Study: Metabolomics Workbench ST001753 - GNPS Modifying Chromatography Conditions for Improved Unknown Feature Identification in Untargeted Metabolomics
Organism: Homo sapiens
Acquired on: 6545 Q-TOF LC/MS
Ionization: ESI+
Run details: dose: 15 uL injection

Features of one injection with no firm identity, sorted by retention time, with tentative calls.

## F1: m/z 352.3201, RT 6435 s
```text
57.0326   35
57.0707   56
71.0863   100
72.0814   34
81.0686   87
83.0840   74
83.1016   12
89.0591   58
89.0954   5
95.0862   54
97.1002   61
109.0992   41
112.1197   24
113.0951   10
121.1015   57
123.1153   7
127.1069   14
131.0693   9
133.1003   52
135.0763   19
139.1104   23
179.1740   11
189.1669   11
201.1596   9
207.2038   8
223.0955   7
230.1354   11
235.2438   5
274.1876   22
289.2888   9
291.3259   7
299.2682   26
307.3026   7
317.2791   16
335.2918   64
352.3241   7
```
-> Best ion formula, uncertain: C22H42NO2+. (p = 0.86).
Assigned peaks: m/z 57.0326 C3H5O+; m/z 57.0707 C4H9+; m/z 71.0863 C5H11+; m/z 72.0814 C4H10N+; m/z 89.0954 C5H13O+; m/z 95.0862 C7H11+; m/z 97.1002 C7H13+; m/z 113.0951 C7H13O+; m/z 121.1015 C9H13+; m/z 133.1003 C10H13+; m/z 289.2888 C21H37+ loss of CH5NO2; m/z 335.2918 C22H39O2+ loss of NH3; m/z 352.3241 C22H42NO2+ precursor

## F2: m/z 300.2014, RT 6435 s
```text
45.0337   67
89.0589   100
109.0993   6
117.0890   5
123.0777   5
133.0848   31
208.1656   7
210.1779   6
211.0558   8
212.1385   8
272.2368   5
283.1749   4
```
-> Likely Hexaethylene glycol, OCCOCCOCCOCCOCCOCCO (C12H26O7, [M+NH4]+). (p = 0.89).
Candidates for C12H26O7 [M+NH4]+, with the chance of each: 89% Hexaethylene glycol, OCCOCCOCCOCCOCCOCCO; 11% not listed
Assigned peaks: m/z 45.0337 C2H5O+; m/z 89.0589 C4H9O2+ from *CCOCCO; m/z 133.0848 C6H13O3+ from *CCOCCOCCO; m/z 283.1749 C12H27O7+ loss of NH3

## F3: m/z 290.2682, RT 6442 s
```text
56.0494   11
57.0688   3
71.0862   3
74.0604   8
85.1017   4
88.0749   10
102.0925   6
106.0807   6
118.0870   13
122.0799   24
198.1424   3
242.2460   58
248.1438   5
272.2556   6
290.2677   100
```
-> Tentatively N,N-bis(2-hydroxyethyl)dodecan-1-amine oxide, CCCCCCCCCCCC[N+]([O-])(CCO)CCO or a related isomer (C16H35NO3, [M+H]+). (p = 0.50).
Candidates for C16H35NO3 [M+H]+, with the chance of each: 39% N,N-bis(2-hydroxyethyl)dodecan-1-amine oxide, CCCCCCCCCCCC[N+]([O-])(CCO)CCO; 61% not listed
Assigned peaks: m/z 56.0494 C3H6N+; m/z 57.0688 C4H9+; m/z 71.0862 C5H11+; m/z 74.0604 C3H8NO+; m/z 85.1017 C6H13+; m/z 88.0749 C4H10NO+; m/z 118.0870 C5H12NO2+ loss of C11H24O; m/z 242.2460 C15H32NO+ loss of CH4O2; m/z 290.2677 C16H36NO3+ precursor

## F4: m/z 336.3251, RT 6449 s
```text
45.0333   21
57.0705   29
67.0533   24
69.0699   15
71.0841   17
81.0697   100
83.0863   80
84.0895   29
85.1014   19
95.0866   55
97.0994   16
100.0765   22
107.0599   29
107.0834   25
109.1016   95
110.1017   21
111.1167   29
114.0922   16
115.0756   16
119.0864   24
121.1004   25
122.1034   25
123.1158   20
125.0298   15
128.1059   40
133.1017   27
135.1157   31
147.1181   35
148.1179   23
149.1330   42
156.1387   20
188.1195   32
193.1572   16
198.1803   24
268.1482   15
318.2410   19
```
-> A weak lead: FA 22:2 amide, C22H41NO, [M+H]+. This scan alone may not settle the call. (p = 0.54).
Assigned peaks: m/z 45.0333 C2H5O+; m/z 57.0705 C4H9+; m/z 67.0533 C5H7+; m/z 69.0699 C5H9+; m/z 81.0697 C6H9+; m/z 83.0863 C6H11+; m/z 85.1014 C6H13+; m/z 100.0765 C5H10NO+; m/z 109.1016 C8H13+; m/z 111.1167 C8H15+; m/z 114.0922 C6H12NO+; m/z 119.0864 C9H11+; m/z 121.1004 C9H13+; m/z 123.1158 C9H15+; m/z 128.1059 C7H14NO+; m/z 133.1017 C10H13+; m/z 135.1157 C10H15+; m/z 149.1330 C11H17+ loss of C11H25NO; m/z 156.1387 C9H18NO+ loss of C13H24; m/z 193.1572 C13H21O+ loss of C9H21N

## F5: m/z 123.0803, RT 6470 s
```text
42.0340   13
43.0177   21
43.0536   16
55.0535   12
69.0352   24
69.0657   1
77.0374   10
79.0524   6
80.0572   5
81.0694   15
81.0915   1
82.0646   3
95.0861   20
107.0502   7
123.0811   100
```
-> C8H11O+; most likely C8H10O as [M+H]+. No structure assigned. (p = 0.72).
Candidates for C8H10O [M+H]+, with the chance of each: 19% 3,5-dimethylcyclohexa-2,5-dien-1-one, CC1=CC(=O)C=C(C)C1; 7% 2,5-dimethylcyclohexa-2,5-dien-1-one, CC1=CC(=O)C(C)=CC1; 6% 3,4-Xylenol, Cc1ccc(O)cc1C; 68% not listed
Assigned peaks: m/z 43.0177 C2H3O+ loss of C6H8; m/z 43.0536 C3H7+ loss of C5H4O; m/z 55.0535 C4H7+ loss of C4H4O; m/z 77.0374 C6H5+ loss of C2H6O; m/z 81.0694 C6H9+ loss of C2H2O; m/z 95.0861 C7H11+ loss of CO; m/z 107.0502 C7H7O+ loss of CH4; m/z 123.0811 C8H11O+ precursor

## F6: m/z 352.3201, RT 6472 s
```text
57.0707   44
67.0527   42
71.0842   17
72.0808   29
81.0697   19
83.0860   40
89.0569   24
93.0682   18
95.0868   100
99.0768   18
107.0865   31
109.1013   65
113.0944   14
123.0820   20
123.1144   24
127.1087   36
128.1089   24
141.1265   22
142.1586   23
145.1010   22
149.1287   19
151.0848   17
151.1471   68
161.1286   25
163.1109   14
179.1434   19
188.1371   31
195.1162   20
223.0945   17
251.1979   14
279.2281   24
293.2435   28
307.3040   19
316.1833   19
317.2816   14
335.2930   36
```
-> The ion is C22H42NO2+.

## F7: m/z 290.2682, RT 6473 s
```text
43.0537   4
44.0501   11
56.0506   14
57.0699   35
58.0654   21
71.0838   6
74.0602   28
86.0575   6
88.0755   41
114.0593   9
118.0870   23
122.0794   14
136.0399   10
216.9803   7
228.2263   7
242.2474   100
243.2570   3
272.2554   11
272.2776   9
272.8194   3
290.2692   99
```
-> Tentatively N,N-bis(2-hydroxyethyl)dodecan-1-amine oxide, CCCCCCCCCCCC[N+]([O-])(CCO)CCO or a related isomer (C16H35NO3, [M+H]+). (p = 0.50).
Candidates for C16H35NO3 [M+H]+, with the chance of each: 50% N,N-bis(2-hydroxyethyl)dodecan-1-amine oxide, CCCCCCCCCCCC[N+]([O-])(CCO)CCO; 50% not listed
Assigned peaks: m/z 43.0537 C3H7+; m/z 44.0501 C2H6N+; m/z 57.0699 C4H9+; m/z 58.0654 C3H8N+; m/z 74.0602 C3H8NO+; m/z 88.0755 C4H10NO+; m/z 118.0870 C5H12NO2+ loss of C11H24O; m/z 242.2474 C15H32NO+ loss of CH4O2; m/z 290.2692 C16H36NO3+ precursor

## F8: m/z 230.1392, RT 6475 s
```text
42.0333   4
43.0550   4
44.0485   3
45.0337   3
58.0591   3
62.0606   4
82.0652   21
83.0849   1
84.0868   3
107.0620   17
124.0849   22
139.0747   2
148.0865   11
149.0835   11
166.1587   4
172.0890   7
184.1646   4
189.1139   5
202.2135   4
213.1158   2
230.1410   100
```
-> The ion is C12H16N5+. This scan alone may not settle the call.

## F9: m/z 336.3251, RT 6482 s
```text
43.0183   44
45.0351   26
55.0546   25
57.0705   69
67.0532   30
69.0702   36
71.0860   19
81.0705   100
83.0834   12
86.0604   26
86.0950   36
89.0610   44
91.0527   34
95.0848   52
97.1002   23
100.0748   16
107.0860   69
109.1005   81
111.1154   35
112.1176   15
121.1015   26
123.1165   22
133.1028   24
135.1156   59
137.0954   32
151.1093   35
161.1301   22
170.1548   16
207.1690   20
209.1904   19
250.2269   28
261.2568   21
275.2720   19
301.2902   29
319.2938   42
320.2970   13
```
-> A weak lead: FA 22:2 amide, C22H41NO, [M+H]+. This scan alone may not settle the call. (p = 0.69).
Assigned peaks: m/z 43.0183 C2H3O+; m/z 55.0546 C4H7+; m/z 57.0705 C4H9+; m/z 67.0532 C5H7+; m/z 69.0702 C5H9+; m/z 71.0860 C5H11+; m/z 81.0705 C6H9+; m/z 86.0604 C4H8NO+; m/z 95.0848 C7H11+; m/z 97.1002 C7H13+; m/z 100.0748 C5H10NO+; m/z 107.0860 C8H11+; m/z 109.1005 C8H13+; m/z 121.1015 C9H13+; m/z 123.1165 C9H15+; m/z 135.1156 C10H15+; m/z 137.0954 C9H13O+ loss of C13H29N; m/z 170.1548 C10H20NO+ loss of C12H22; m/z 209.1904 C14H25O+ loss of C8H17N; m/z 261.2568 C19H33+ loss of C3H9NO; m/z 275.2720 C20H35+ loss of C2H7NO; m/z 301.2902 C22H37+ loss of H2O + NH3

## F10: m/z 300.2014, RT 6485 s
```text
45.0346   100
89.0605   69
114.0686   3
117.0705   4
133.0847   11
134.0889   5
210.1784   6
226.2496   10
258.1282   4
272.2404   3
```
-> Likely Hexaethylene glycol, OCCOCCOCCOCCOCCOCCO (C12H26O7, [M+NH4]+). (p = 0.88).
Candidates for C12H26O7 [M+NH4]+, with the chance of each: 88% Hexaethylene glycol, OCCOCCOCCOCCOCCOCCO; 12% not listed
Assigned peaks: m/z 45.0346 C2H5O+; m/z 89.0605 C4H9O2+ from *CCOCCO; m/z 117.0705 C9H9+ loss of C3H21NO7; m/z 133.0847 C6H13O3+ from *CCOCCOCCO

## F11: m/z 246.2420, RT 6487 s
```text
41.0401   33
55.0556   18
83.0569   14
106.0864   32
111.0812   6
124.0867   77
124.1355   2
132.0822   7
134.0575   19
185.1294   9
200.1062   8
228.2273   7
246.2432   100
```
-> The ion is C14H32NO2+. This scan alone may not settle the call.

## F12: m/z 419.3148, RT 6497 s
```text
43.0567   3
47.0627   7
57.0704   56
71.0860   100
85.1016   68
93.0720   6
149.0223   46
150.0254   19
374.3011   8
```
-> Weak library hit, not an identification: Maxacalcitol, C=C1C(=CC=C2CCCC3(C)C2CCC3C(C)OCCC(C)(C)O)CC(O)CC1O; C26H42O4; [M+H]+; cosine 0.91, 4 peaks. Ranked ion formulas (unconfirmed): C26H43O4+ (64% of fragment height). If right, neutral C26H42O4, [M+H]+. Under C26H43O4+: main product ions: 149.0223 C8H5O3+, 85.1016 C6H13+, 71.0860 C5H11+, 57.0704 C4H9+.

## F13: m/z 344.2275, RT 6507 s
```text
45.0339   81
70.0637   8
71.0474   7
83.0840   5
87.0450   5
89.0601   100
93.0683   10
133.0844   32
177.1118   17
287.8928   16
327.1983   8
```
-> [M+NH4]+ of C14H30O8; best candidate, uncertain: heptaethylene glycol, OCCOCCOCCOCCOCCOCCOCCO. (p = 0.51).
Candidates for C14H30O8 [M+NH4]+, with the chance of each: 51% heptaethylene glycol, OCCOCCOCCOCCOCCOCCOCCO; 49% not listed
Assigned peaks: m/z 45.0339 C2H5O+; m/z 87.0450 C4H7O2+; m/z 89.0601 C4H9O2+; m/z 177.1118 C8H17O4+ loss of C6H17NO4

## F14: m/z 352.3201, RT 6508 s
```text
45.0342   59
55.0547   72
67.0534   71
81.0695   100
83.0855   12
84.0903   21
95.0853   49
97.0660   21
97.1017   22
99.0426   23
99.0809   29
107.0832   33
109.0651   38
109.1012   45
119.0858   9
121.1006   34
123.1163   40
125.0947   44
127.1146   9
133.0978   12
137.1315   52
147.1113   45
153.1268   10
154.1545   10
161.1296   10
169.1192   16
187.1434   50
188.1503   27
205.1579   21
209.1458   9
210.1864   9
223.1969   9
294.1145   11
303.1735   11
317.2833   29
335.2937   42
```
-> Best ion formula, uncertain: C22H42NO2+. (p = 0.90).
Assigned peaks: m/z 45.0342 C2H5O+; m/z 55.0547 C4H7+; m/z 67.0534 C5H7+; m/z 81.0695 C6H9+; m/z 83.0855 C6H11+; m/z 95.0853 C7H11+; m/z 97.1017 C7H13+; m/z 99.0809 C6H11O+; m/z 109.0651 C7H9O+; m/z 109.1012 C8H13+; m/z 119.0858 C9H11+; m/z 121.1006 C9H13+; m/z 123.1163 C9H15+; m/z 137.1315 C10H17+; m/z 153.1268 C10H17O+ loss of C12H25NO; m/z 210.1864 C13H24NO+ loss of C9H18O; m/z 317.2833 C22H37O+ loss of H2O + NH3; m/z 335.2937 C22H39O2+ loss of NH3

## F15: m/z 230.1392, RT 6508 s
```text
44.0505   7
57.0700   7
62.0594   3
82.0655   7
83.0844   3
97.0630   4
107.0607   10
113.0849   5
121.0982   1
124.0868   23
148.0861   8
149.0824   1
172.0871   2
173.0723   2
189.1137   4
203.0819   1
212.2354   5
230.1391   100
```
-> The ion is C12H16N5+. This scan alone may not settle the call. (p = 0.92).
Assigned peaks: m/z 44.0505 C2H6N+ loss of C10H10N4; m/z 57.0700 C4H9+ loss of C8H7N5; m/z 82.0655 C5H8N+ loss of C7H8N4; m/z 83.0844 C6H11+ loss of C6H5N5; m/z 107.0607 C6H7N2+ loss of C6H9N3; m/z 124.0868 C6H10N3+ loss of C6H6N2; m/z 148.0861 C8H10N3+ loss of C4H6N2; m/z 149.0824 C7H9N4+ loss of C5H7N; m/z 172.0871 C10H10N3+ loss of C2H6N2; m/z 189.1137 C10H13N4+ loss of C2H3N; m/z 230.1391 C12H16N5+ precursor

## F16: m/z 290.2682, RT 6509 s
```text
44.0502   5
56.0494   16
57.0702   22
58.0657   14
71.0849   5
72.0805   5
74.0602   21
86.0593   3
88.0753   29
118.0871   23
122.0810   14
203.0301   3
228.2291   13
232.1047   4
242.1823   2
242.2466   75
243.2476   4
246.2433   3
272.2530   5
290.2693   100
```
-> Tentatively N,N-bis(2-hydroxyethyl)dodecan-1-amine oxide, CCCCCCCCCCCC[N+]([O-])(CCO)CCO or a related isomer (C16H35NO3, [M+H]+). Class: Organonitrogen compounds. (p = 0.51).
Candidates for C16H35NO3 [M+H]+, with the chance of each: 30% N,N-bis(2-hydroxyethyl)dodecan-1-amine oxide, CCCCCCCCCCCC[N+]([O-])(CCO)CCO; 70% not listed
Assigned peaks: m/z 44.0502 C2H6N+; m/z 56.0494 C3H6N+; m/z 57.0702 C4H9+; m/z 58.0657 C3H8N+; m/z 71.0849 C5H11+; m/z 72.0805 C4H10N+; m/z 74.0602 C3H8NO+; m/z 86.0593 C4H8NO+; m/z 88.0753 C4H10NO+; m/z 118.0871 C5H12NO2+ loss of C11H24O; m/z 122.0810 C4H12NO3+ loss of C12H24; m/z 242.2466 C15H32NO+ loss of CH4O2; m/z 246.2433 C14H32NO2+ loss of C2H4O; m/z 290.2693 C16H36NO3+ precursor
